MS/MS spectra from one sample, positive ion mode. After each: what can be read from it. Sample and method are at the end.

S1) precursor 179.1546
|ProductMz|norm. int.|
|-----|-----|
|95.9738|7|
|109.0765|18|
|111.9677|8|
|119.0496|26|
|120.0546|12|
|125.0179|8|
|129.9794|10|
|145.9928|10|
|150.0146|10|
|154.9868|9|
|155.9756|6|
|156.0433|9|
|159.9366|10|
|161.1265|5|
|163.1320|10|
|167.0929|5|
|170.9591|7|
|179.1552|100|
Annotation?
Fragments with one fitting formula: 109.0765 C6H9N2+. No confident formula. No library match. Retention 2.0 min.

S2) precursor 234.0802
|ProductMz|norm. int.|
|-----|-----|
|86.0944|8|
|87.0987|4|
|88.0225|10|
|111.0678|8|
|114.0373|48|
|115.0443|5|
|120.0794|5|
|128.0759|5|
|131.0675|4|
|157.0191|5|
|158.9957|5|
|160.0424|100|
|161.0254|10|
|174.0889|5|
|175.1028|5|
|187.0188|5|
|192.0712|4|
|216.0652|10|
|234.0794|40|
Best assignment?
Candidate ion formulas, none certain: C9H16NO4S+ (score 0.10, explains 44%). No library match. Retention 2.1 min.

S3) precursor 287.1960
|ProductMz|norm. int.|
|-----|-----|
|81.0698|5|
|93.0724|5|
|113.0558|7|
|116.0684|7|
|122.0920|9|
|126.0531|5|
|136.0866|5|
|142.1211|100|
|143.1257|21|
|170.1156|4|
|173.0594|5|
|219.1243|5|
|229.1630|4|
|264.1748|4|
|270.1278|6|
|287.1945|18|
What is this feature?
Tentative composition C14H27N2O4+. A better scan would help confirm this. Much of the strong signal is not assigned to this ion. Retention 2.1 min.

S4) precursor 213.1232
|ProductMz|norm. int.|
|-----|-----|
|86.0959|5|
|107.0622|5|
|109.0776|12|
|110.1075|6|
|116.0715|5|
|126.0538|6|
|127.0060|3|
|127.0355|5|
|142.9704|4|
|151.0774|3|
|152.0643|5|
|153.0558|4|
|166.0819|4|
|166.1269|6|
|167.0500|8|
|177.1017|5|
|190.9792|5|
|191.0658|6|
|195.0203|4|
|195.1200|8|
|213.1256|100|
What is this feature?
Precursor loses 2 H2O to 177.1017. Fragments with one fitting formula: 86.0959 C5H12N+. Possible markers: 86.0959 (leucine or isoleucine immonium). No confident formula. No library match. Retention 0.5 min.

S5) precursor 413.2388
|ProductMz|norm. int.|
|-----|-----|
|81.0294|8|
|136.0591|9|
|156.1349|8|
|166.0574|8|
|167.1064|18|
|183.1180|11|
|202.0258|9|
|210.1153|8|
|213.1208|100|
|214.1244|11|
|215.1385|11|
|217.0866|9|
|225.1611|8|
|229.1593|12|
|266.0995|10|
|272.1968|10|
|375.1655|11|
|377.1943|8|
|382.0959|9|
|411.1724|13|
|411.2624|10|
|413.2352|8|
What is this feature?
No confident formula. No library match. Retention 2.1 min.

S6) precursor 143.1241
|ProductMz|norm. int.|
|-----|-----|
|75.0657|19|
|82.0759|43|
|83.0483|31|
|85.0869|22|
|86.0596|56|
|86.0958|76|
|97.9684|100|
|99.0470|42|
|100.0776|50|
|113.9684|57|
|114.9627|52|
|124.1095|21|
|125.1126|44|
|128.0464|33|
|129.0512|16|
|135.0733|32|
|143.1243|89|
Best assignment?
Precursor loses H2O to 125.1126. No confident formula. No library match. Retention 0.5 min.

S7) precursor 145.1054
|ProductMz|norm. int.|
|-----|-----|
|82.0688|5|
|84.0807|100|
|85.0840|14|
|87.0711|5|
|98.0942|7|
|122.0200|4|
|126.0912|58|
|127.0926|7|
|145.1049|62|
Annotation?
No confident formula. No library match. Retention 0.9 min.

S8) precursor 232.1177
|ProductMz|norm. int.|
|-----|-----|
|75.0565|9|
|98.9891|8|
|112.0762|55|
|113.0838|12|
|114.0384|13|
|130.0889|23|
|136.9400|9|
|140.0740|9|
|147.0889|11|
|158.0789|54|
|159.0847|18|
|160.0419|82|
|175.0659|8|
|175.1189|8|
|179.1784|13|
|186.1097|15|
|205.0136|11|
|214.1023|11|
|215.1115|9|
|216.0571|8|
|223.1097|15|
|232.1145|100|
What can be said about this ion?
Fragments with one fitting formula: 112.0762 C6H10NO+. No confident formula. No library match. Retention 2.1 min.

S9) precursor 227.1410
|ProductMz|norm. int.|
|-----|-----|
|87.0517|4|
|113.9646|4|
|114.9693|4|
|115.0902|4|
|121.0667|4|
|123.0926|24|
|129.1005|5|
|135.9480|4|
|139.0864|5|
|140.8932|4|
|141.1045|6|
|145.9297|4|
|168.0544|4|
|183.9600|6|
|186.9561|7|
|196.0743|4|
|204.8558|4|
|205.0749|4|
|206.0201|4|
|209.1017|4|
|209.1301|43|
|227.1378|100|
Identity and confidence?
Precursor loses H2O to 209.1301. No confident formula. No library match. Retention 1.3 min.

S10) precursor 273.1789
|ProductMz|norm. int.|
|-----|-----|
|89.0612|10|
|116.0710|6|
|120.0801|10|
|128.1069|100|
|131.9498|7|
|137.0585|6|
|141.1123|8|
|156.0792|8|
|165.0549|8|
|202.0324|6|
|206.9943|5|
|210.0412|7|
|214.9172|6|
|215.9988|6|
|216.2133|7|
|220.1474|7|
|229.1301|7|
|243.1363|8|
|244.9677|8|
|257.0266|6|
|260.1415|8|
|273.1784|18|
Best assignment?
Fragments with one fitting formula: 128.1069 C7H14NO+. No confident formula. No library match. Retention 1.4 min.

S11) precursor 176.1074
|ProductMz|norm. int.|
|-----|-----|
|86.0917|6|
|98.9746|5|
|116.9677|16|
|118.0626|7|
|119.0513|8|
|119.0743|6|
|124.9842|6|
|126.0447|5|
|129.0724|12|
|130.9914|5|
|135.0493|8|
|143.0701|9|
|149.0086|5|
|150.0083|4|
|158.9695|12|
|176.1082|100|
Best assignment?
Tentative composition C11H14NO+. A better scan would help confirm this. Retention 1.0 min.

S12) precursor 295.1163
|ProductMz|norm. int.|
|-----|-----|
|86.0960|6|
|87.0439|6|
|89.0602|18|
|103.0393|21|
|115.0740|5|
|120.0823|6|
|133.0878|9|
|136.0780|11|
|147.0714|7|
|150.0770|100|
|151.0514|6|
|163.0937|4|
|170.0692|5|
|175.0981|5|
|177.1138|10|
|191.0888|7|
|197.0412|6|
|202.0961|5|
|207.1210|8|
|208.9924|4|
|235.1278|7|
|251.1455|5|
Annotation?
Fragments with one fitting formula: 103.0393 C4H7O3+, 89.0602 C4H9O2+, 87.0439 C4H7O2+, 86.0960 C5H12N+. Possible markers: 89.0602 (polyethylene glycol unit). No confident formula. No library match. Retention 2.2 min.

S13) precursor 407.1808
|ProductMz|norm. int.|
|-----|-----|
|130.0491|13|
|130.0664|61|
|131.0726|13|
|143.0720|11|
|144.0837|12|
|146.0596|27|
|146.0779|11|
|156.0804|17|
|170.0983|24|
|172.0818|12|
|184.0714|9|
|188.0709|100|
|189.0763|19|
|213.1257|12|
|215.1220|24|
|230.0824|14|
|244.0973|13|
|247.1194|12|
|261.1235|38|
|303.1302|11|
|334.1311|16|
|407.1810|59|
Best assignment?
Precursor loses C6H10O4 to 261.1235. Fragments with one fitting formula: 156.0804 C11H10N+, 130.0491 C5H8NO3+. No confident formula. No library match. Retention 2.1 min.

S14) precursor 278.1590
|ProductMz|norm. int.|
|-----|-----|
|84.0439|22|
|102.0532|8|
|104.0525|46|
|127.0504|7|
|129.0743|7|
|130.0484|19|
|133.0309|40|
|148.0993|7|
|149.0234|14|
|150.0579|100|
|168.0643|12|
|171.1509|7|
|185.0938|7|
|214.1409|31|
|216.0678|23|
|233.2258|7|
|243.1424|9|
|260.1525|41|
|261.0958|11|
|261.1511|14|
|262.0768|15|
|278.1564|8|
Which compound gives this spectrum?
Tentative composition C12H24NO6+. A better scan would help confirm this. Much of the strong signal is not assigned to this ion. Retention 0.6 min.

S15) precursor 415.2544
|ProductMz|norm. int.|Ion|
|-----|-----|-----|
|86.0961|29|C5H12N+|
|116.0738|14||
|136.0593|31||
|138.0971|13||
|162.0383|42||
|171.1481|30||
|172.1585|13||
|187.1127|16||
|199.1424|46||
|217.1189|100|C9H17N2O4+|
|227.1060|11|C15H15O2+|
|227.1716|11||
|244.1283|26|C10H18N3O4+|
|281.0986|62||
|299.1793|13||
|300.1917|62|C14H26N3O4+|
|302.1660|12||
|322.1130|11||
|373.1780|13||
|397.2473|19||
|413.2607|10||
|415.2554|60|precursor|
Annotation?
Tentative composition C19H35N4O6+. Retention 2.1 min.

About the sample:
Organism: Homo sapiens
Acquired on: maXis impact HD
Study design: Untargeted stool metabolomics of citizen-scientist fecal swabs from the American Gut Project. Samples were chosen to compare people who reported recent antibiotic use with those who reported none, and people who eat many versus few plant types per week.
Material: stool (fecal swab)
Extract: 90% ethanol-water
Method: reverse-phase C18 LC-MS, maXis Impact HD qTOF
Dataset: American Gut Phase 1 - Metabolomics
